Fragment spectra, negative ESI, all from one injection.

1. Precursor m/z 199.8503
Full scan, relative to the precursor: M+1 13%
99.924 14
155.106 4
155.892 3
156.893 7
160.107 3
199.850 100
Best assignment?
Reads as inorganic or metal-containing ion. Confidence 0.80. tR 1338 s. Energy setting: 21.5.

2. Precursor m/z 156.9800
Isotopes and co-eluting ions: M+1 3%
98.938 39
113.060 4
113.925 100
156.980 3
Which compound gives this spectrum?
Reads as inorganic or metal-containing ion. Confidence 0.80. tR 1337 s. Energy setting: 21.5.

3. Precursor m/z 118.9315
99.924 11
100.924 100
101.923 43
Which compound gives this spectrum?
Reads as inorganic or metal-containing ion. Confidence 0.80. The spectrum may be mixed. tR 1336 s. Energy setting: 21.5.

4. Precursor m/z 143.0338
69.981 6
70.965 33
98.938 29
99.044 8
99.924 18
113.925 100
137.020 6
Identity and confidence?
Reads as inorganic or metal-containing ion. Confidence 0.80. The spectrum may be mixed. tR 1338 s. Energy setting: 21.5.

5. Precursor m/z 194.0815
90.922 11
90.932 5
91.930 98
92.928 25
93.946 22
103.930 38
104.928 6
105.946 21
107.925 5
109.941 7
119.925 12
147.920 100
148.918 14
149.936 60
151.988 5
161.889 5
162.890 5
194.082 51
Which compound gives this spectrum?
Reads as inorganic or metal-containing ion. Confidence 0.80. The spectrum may be mixed. tR 1337 s. Energy setting: 21.5.

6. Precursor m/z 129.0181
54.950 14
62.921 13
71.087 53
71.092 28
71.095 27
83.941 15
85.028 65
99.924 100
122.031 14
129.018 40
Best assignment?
Reads as inorganic or metal-containing ion. This scan alone may not settle the call. Confidence 0.78. The spectrum may be mixed. tR 1336 s. Energy setting: 21.5.

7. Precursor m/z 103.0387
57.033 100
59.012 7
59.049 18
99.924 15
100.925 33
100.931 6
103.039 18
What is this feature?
Precursor loses CH2O2 to 57.033. The spectrum may be mixed. tR 1337 s. Energy setting: 21.5.

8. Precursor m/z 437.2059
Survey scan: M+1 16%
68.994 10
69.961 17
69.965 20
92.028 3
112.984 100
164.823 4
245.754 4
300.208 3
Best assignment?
Tentative composition C23H30N2NaO5-. Another ion of the same compound would help confirm this. tR 1336 s. Energy setting: 21.5.

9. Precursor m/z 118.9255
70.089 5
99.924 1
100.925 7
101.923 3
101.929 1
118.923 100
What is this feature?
Reads as inorganic or metal-containing ion. Confidence 0.65. The spectrum may be mixed. tR 1339 s. Energy setting: 21.5.

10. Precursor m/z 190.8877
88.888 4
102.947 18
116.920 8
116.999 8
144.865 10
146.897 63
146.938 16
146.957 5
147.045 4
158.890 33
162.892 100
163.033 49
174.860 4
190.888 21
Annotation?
Reads as inorganic or metal-containing ion. Confidence 0.80. The spectrum may be mixed. tR 1338 s. Energy setting: 21.5.

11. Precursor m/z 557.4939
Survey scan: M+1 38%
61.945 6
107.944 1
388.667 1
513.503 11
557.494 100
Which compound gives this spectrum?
Tentative composition C37H65O3-. Confidence 0.79. tR 1337 s. Energy setting: 21.5.
Ranked candidates for C37H66O3 [M-H]-: 3-hydroxy-2-triacontylbenzoic acid, CCCCCCCCCCCCCCCCCCCCCCCCCCCCCCc1c(O)cccc1C(=O)O: 7%; [2,3-di(pentadecan-3-yl)phenyl] hydrogen carbonate, CCCCCCCCCCCCC(CC)c1cccc(OC(=O)O)c1C(CC)CCCCCCCCCCCC: 4%; not listed: 89%
Peaks: 513.503 = C36H65O-; 557.494 = C37H65O3- (precursor)

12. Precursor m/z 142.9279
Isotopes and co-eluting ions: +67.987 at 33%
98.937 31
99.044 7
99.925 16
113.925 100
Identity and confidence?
Reads as inorganic or metal-containing ion. Confidence 0.80. tR 1337 s. Energy setting: 21.5.

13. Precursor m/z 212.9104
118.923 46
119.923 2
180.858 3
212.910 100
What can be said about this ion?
Reads as inorganic or metal-containing ion. Confidence 0.80. tR 1338 s. Energy setting: 21.5.

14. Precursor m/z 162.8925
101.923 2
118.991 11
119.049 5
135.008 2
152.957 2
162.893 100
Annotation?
Reads as inorganic or metal-containing ion. This scan alone may not settle the call. Confidence 0.78. The spectrum may be mixed. tR 1336 s. Energy setting: 21.5.

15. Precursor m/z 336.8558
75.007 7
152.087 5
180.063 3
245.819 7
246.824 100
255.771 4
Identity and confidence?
Reads as inorganic or metal-containing ion. Confidence 0.80. tR 1336 s. Energy setting: 21.5.

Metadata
Sample origin: Solanum lycopersicum
Mass spectrometer: Thermo Q Exactive Plus Orbitrap
Study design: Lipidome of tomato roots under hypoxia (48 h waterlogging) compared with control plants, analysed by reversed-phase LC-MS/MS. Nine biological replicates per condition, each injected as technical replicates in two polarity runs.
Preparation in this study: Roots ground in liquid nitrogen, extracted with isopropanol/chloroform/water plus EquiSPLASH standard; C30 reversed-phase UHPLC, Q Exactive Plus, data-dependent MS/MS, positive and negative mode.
Sample: extract: isopropanol/chloroform/methanol lipid extraction; method: C30 reversed phase, negative mode; strain: Moneymaker; material: roots; treatment: hypoxia (48 h waterlogging)
Study: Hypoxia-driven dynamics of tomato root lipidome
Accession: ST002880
